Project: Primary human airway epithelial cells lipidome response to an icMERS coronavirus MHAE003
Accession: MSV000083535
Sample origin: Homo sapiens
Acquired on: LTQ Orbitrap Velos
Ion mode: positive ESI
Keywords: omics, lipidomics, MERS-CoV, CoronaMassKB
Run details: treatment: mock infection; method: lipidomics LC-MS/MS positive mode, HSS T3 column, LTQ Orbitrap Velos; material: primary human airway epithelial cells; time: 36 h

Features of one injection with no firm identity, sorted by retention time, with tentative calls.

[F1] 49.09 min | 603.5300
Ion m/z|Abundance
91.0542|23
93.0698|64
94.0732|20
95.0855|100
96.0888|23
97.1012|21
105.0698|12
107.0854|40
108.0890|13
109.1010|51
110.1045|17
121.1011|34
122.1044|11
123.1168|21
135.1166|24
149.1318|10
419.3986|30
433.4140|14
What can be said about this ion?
Fragments with one fitting formula: 149.1318 C11H17+, 135.1166 C10H15+, 123.1168 C9H15+, 121.1011 C9H13+, 109.1010 C8H13+, 107.0854 C8H11+, 105.0698 C8H9+, 97.1012 C7H13+, 95.0855 C7H11+, 93.0698 C7H9+, 91.0542 C7H7+. Commonly read as 91.0542 (benzyl or tropylium), though other structures fit. Candidate ion formulas, none certain: C34H71N2O6+, score 0.12. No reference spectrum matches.

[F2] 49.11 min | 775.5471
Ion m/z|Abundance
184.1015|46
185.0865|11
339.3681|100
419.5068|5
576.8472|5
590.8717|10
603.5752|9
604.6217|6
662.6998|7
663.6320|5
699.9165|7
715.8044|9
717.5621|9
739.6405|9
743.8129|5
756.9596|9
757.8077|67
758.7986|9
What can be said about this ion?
Ion formula probably C42H80O10P+. A better scan would help confirm this. Much of the strong signal is not assigned to this ion.

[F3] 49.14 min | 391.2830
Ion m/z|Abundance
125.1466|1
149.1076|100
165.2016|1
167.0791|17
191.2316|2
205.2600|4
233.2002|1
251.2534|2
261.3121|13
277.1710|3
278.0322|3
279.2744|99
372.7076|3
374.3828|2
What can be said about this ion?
Ion formula probably C24H39O4+. A better scan would help confirm this. Much of the strong signal is not assigned to this ion.

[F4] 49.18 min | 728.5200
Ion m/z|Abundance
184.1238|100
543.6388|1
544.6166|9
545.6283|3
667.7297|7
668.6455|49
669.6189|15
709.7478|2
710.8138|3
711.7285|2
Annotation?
Ion formula probably C40H75NO8P+. A better scan would help confirm this.

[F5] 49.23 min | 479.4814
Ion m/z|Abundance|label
95.0855|49|C7H11+
97.1011|68|C7H13+
107.0855|5|C8H11+
109.1011|100|C8H13+
111.1168|57|C8H15+
121.1009|7|C9H13+
123.1167|63|C9H15+
125.1322|17|C9H17+
127.1115|12|C8H15O+
135.1166|6|C10H15+
137.1322|38|C10H17+
140.1431|8|
149.1322|10|C11H17+
151.1479|41|C11H19+
165.1636|11|C12H21+
179.1793|5|C13H23+
191.1792|8|C14H23+
193.1944|5|C14H25+
What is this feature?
Tentatively the lipid FA 32:1 (C32H62O2, [M+H]+). A better scan would help confirm this.

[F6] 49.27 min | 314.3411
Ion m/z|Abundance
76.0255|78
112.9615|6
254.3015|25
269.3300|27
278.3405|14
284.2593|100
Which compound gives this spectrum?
Ion formula probably C20H44NO+. Much of the strong signal is not assigned to this ion.

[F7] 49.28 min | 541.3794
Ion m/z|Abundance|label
373.1919|3|
429.2546|30|C26H38O3P+
485.3174|100|C30H46O3P+ (loss of C4H8)
541.3794|13|C34H54O3P+ (precursor)
Annotation?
Ion formula probably C34H54O3P+.

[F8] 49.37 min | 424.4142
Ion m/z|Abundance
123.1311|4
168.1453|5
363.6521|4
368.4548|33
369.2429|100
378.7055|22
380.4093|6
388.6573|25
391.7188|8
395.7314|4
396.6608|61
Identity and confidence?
Ion formula C27H54NO2+; adduct and structure open. A better scan would help confirm this. Much of the strong signal is not assigned to this ion.
